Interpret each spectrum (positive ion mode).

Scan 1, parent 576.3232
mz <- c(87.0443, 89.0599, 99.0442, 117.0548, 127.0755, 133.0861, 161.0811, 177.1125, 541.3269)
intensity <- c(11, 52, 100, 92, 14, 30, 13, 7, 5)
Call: Likely formula C24H46O14 ([M+NH4]+, ion C24H50NO14+). (p = 0.78). RT = 5.3 min.
Annotated peaks: m/z 177.1125 C8H17O4+; m/z 161.0811 C7H13O4+; m/z 133.0861 C6H13O3+; m/z 127.0755 C7H11O2+; m/z 117.0548 C5H9O3+; m/z 99.0442 C5H7O2+; m/z 89.0599 C4H9O2+; m/z 87.0443 C4H7O2+
Possible structures for C24H46O14 [M+NH4]+ (probability): O=C(O)CCOCCOCCOCCOCCOCCOCCOCCOCCOCCOCCC(=O)O (37%); other (63%)

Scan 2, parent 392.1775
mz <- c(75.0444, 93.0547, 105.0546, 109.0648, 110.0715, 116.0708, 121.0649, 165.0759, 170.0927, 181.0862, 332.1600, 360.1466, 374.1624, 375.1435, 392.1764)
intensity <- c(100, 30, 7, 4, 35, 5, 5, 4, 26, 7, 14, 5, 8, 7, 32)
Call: Fragments with one fitting formula: 170.0927 C7H12N3O2+, 121.0649 C8H9O+, 116.0708 C5H10NO2+, 110.0715 C5H8N3+, 105.0546 C4H9O3+, 93.0547 C3H9O3+, 75.0444 C3H7O2+. RT = 5.2 min

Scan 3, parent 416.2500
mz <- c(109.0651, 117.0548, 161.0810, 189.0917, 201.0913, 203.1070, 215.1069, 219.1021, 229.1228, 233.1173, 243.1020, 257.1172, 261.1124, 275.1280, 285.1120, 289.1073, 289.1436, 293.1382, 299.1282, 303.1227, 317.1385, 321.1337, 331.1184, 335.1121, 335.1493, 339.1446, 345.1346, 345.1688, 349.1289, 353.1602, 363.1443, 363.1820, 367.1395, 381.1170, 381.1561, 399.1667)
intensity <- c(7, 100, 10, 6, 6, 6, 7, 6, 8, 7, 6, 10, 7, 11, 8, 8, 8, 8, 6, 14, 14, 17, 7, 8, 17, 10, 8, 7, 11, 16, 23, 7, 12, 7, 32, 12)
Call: Tentatively COC(=O)COCCOCCOCCOCCOCCOCCOCCO or a related isomer (C17H34O10, [M+NH4]+). Some main peaks are unassigned, so the spectrum may be mixed. RT = 5.2 min

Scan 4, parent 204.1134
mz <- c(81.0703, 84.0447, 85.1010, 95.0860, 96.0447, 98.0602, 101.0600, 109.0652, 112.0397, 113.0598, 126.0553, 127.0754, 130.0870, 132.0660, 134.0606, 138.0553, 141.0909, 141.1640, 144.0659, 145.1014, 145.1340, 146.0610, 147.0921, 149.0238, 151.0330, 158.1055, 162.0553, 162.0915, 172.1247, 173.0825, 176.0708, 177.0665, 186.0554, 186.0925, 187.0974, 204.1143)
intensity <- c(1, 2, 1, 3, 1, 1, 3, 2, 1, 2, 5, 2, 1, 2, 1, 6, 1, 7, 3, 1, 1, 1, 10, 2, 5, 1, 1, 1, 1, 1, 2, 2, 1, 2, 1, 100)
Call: Best ion formula, uncertain: C11H14N3O+. RT = 5.3 min

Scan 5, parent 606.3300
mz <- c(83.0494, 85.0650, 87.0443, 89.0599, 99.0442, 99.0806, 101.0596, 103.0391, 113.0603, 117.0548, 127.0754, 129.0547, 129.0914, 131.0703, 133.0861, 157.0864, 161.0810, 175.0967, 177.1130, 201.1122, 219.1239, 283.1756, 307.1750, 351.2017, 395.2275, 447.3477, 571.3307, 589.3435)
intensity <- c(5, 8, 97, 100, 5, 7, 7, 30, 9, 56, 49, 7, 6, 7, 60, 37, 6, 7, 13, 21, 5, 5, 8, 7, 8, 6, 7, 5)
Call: Fragments with one fitting formula: 161.0810 C7H13O4+, 157.0864 C8H13O3+, 133.0861 C6H13O3+, 131.0703 C6H11O3+, 129.0914 C7H13O2+, 129.0547 C6H9O3+, 127.0754 C7H11O2+, 117.0548 C5H9O3+, 113.0603 C6H9O2+, 103.0391 C4H7O3+, 101.0596 C5H9O2+, 99.0806 C6H11O+, 99.0442 C5H7O2+, 89.0599 C4H9O2+, 87.0443 C4H7O2+, 85.0650 C5H9O+. Candidate ion formulas, none certain: C32H48NO10+, score 0.19. RT = 5.2 min

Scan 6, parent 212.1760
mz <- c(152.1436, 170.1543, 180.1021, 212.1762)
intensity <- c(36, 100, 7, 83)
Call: Likely formula C11H21N3O ([M+H]+, ion C11H22N3O+). (p = 0.82). RT = 5.2 min.
Annotated peaks: m/z 212.1762 C11H22N3O+ (precursor); m/z 170.1543 C10H20NO+; m/z 152.1436 C10H18N+

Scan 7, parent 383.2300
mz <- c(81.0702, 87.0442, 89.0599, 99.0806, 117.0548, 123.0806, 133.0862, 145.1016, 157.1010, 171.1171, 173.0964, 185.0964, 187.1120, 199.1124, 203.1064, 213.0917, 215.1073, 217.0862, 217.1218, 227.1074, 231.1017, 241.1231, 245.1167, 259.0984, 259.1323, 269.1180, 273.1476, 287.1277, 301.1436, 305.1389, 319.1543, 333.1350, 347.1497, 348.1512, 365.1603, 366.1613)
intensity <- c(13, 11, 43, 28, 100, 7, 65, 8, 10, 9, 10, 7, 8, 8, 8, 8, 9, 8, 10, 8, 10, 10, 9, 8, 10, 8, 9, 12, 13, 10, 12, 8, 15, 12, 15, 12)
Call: Fragments with one fitting formula: 171.1171 C13H15+, 157.1010 C12H13+, 145.1016 C11H13+, 133.0862 C6H13O3+, 123.0806 C8H11O+, 117.0548 C5H9O3+, 99.0806 C6H11O+, 89.0599 C4H9O2+, 87.0442 C4H7O2+, 81.0702 C6H9+. RT = 5.4 min

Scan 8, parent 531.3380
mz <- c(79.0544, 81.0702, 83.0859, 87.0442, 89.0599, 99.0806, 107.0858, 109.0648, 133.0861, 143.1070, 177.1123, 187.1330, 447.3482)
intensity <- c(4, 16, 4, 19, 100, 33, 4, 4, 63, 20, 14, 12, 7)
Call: Likely formula C24H50O12 ([M+H]+, ion C24H51O12+). Likely class: Organooxygen compounds. (p = 0.77). RT = 5.3 min.
Annotated peaks: m/z 187.1330 C10H19O3+; m/z 177.1123 C8H17O4+; m/z 143.1070 C8H15O2+; m/z 133.0861 C6H13O3+; m/z 109.0648 C7H9O+; m/z 107.0858 C8H11+; m/z 99.0806 C6H11O+; m/z 89.0599 C4H9O2+; m/z 87.0442 C4H7O2+; m/z 83.0859 C6H11+; m/z 81.0702 C6H9+; m/z 79.0544 C6H7+
Possible structures for C24H50O12 [M+H]+ (probability): CCC(COCCOCCOCCO)(COCCOCCOCCO)COCCOCCOCCO (12%); OCCOCCOCCOCCOCCOCCCCC(O)COCCOCCOCCOCCO (in silico) (5%); other (83%)

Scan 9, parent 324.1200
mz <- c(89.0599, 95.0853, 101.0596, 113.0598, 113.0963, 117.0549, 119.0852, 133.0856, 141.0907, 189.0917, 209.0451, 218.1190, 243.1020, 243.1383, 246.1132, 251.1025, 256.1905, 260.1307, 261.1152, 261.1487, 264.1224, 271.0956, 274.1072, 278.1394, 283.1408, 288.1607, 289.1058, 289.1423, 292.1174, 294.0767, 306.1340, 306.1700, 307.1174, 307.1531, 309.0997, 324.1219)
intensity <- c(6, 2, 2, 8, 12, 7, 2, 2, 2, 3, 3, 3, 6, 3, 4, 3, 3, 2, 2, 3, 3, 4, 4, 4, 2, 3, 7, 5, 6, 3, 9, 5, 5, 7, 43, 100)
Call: Fragments with one fitting formula: 119.0852 C9H11+, 117.0549 C5H9O3+, 113.0963 C7H13O+, 113.0598 C6H9O2+, 101.0596 C5H9O2+, 95.0853 C7H11+, 89.0599 C4H9O2+. RT = 5.3 min

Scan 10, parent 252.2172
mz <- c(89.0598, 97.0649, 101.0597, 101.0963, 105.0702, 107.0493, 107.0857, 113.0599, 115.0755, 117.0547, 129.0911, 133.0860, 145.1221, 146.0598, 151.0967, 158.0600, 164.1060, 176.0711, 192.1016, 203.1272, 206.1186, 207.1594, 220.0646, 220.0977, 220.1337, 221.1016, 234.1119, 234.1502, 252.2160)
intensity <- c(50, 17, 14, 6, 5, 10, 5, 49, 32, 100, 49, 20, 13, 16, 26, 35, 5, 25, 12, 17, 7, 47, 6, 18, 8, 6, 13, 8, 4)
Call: Likely formula C12H26O4 ([M+NH4]+, ion C12H30NO4+). Likely class: Organooxygen compounds. A better scan would help confirm this. (p = 0.89). RT = 5.3 min.
Annotated peaks: m/z 252.2160 C12H30NO4+ (precursor); m/z 207.1594 C10H23O4+; m/z 151.0967 C6H15O4+; m/z 133.0860 C6H13O3+; m/z 129.0911 C7H13O2+; m/z 117.0547 C5H9O3+; m/z 115.0755 C6H11O2+; m/z 113.0599 C6H9O2+; m/z 107.0857 C8H11+; m/z 105.0702 C8H9+; m/z 101.0963 C6H13O+; m/z 101.0597 C5H9O2+; m/z 97.0649 C6H9O+; m/z 89.0598 C4H9O2+

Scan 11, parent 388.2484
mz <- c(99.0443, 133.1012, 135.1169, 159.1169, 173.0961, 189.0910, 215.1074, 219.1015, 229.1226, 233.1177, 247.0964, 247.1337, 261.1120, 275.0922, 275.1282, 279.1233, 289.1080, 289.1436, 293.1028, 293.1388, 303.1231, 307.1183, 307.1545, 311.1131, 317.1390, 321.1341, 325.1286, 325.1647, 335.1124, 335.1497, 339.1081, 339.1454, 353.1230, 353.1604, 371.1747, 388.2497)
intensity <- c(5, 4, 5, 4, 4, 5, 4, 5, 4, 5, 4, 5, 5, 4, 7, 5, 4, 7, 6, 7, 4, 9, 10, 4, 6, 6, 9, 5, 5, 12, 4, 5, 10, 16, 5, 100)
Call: Best ion formula, uncertain: C23H34NO4+. A better scan would help confirm this. RT = 5.2 min

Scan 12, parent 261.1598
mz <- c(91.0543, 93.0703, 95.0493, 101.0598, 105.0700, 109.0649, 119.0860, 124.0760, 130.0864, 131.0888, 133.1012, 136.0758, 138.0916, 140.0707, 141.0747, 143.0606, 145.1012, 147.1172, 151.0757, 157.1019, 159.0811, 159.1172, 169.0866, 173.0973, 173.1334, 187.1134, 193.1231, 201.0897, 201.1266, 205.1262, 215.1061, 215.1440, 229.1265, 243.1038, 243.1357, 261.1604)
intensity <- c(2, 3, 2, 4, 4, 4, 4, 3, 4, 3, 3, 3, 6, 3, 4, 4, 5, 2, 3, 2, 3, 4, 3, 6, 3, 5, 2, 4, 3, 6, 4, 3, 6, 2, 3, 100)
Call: Best ion formula, uncertain: C15H21N2O2+. This ion alone may not settle the call. (p = 0.80). RT = 5.3 min.
Annotated peaks: m/z 261.1604 C15H21N2O2+ (precursor); m/z 215.1061 C14H15O2+; m/z 193.1231 C12H17O2+; m/z 173.1334 C13H17+; m/z 173.0973 C12H13O+; m/z 159.1172 C12H15+; m/z 159.0811 C11H11O+; m/z 157.1019 C12H13+; m/z 151.0757 C9H11O2+; m/z 147.1172 C11H15+; m/z 145.1012 C11H13+; m/z 143.0606 C9H7N2+; m/z 140.0707 C7H10NO2+; m/z 138.0916 C8H12NO+; m/z 136.0758 C8H10NO+; m/z 133.1012 C10H13+; m/z 130.0864 C6H12NO2+; m/z 124.0760 C7H10NO+; m/z 119.0860 C9H11+; m/z 109.0649 C7H9O+; m/z 105.0700 C8H9+; m/z 101.0598 C5H9O2+; m/z 95.0493 C6H7O+; m/z 93.0703 C7H9+; m/z 91.0543 C7H7+

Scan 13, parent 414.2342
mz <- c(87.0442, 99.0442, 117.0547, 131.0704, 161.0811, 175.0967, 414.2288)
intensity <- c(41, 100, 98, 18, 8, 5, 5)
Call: Tentatively COC(=O)CCOCCOCCOCCOCCOCCOCC(=O)OC or a related isomer (C17H32O10, [M+NH4]+). Likely class: Carboxylic acids and derivatives. (p = 0.51). RT = 5.4 min.
Annotated peaks: m/z 175.0967 C8H15O4+; m/z 161.0811 C7H13O4+; m/z 131.0704 C6H11O3+; m/z 117.0547 C5H9O3+; m/z 99.0442 C5H7O2+; m/z 87.0442 C4H7O2+
Possible structures for C17H32O10 [M+NH4]+ (probability): COC(=O)CCOCCOCCOCCOCCOCCOCCC(=O)O (22%); COC(=O)CCOCCOCCOCCOCCOCCOCC(=O)OC (10%); other (68%)

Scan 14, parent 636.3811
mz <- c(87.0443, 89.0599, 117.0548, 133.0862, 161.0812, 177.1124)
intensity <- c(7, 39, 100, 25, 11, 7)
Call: Likely COC(=O)COCCOCCOCCOCCOCCOCCOCCOCCOCCOCCOCCOCCO (C27H54O15, [M+NH4]+). Likely class: Carboxylic acids and derivatives. (p = 0.74). RT = 5.2 min.
Annotated peaks: m/z 177.1124 C8H17O4+; m/z 161.0812 C7H13O4+; m/z 133.0862 C6H13O3+; m/z 117.0548 C5H9O3+; m/z 89.0599 C4H9O2+; m/z 87.0443 C4H7O2+
Possible structures for C27H54O15 [M+NH4]+ (probability): COC(=O)COCCOCCOCCOCCOCCOCCOCCOCCOCCOCCOCCOCCO (74%); O=C(O)CCOCCOCCOCCOCCOCCOCCOCCOCCOCCOCCOCCOCCO (6%); other (20%)

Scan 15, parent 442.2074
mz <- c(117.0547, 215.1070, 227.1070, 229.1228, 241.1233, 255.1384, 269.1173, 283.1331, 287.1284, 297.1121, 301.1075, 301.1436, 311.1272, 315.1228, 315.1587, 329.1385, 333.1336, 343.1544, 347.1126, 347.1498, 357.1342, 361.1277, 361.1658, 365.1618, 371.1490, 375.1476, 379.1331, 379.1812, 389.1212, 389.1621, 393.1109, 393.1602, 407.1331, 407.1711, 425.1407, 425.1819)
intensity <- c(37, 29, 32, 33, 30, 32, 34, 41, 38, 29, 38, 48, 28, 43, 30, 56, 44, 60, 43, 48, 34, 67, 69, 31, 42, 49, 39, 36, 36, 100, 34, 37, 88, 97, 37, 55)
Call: Likely formula C21H28O9 ([M+NH4]+, ion C21H32NO9+). (p = 0.97). RT = 5.3 min.
Annotated peaks: m/z 425.1819 C21H29O9+; m/z 407.1711 C21H27O8+; m/z 371.1490 C21H23O6+; m/z 361.1658 C20H25O6+; m/z 361.1277 C19H21O7+; m/z 357.1342 C20H21O6+; m/z 347.1498 C19H23O6+; m/z 347.1126 C18H19O7+; m/z 343.1544 C20H23O5+; m/z 333.1336 C18H21O6+; m/z 329.1385 C19H21O5+; m/z 315.1587 C19H23O4+; m/z 315.1228 C18H19O5+; m/z 301.1436 C18H21O4+; m/z 297.1121 C18H17O4+; m/z 283.1331 C18H19O3+; m/z 241.1233 C16H17O2+; m/z 229.1228 C15H17O2+; m/z 227.1070 C15H15O2+; m/z 215.1070 C14H15O2+; m/z 117.0547 C5H9O3+

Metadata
Source given for the study: environmental samples
Acquired on: Q Exactive
Extract: solid-phase extraction (PPL)
Material: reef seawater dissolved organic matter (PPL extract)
Setting: coral reef, Moorea
Title: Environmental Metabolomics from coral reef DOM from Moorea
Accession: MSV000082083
